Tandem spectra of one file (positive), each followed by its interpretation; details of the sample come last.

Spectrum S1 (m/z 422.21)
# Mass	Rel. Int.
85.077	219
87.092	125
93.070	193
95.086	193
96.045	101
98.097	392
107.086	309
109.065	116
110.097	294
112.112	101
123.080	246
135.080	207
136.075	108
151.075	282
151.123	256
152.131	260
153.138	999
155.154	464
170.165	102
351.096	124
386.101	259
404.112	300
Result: Low-mass fragments fit 155.154 C9H19N2+, 153.138 C9H17N2+, 151.123 C9H15N2+, 135.080 C9H11O+, 123.080 C8H11O+, 112.112 C7H14N+, 110.097 C7H12N+, 109.065 C7H9O+, 107.086 C8H11+, 98.097 C6H12N+, 96.045 C5H6NO+, 95.086 C7H11+, 93.070 C7H9+, 87.092 C4H11N2+, 85.077 C4H9N2+. RT 318 s.

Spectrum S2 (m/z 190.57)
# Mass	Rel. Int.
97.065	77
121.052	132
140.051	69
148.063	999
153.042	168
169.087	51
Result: No annotation. RT 319 s.

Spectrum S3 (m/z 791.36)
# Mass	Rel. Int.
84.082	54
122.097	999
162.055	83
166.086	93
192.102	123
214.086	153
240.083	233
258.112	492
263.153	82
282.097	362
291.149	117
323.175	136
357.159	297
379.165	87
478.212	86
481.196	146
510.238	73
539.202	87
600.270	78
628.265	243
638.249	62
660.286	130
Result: Low-mass fragments fit 122.097 C8H12N+, 84.082 C5H10N+. RT 320 s.

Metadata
MS platform: Q Exactive
Preparation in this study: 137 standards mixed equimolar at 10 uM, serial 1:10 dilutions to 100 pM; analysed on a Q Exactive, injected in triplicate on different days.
This injection: run type: standard; method: Q Exactive; dose: 10 uM; material: mixture of 137 standard compounds
Dataset: 137 Standarts QE No Background
MassIVE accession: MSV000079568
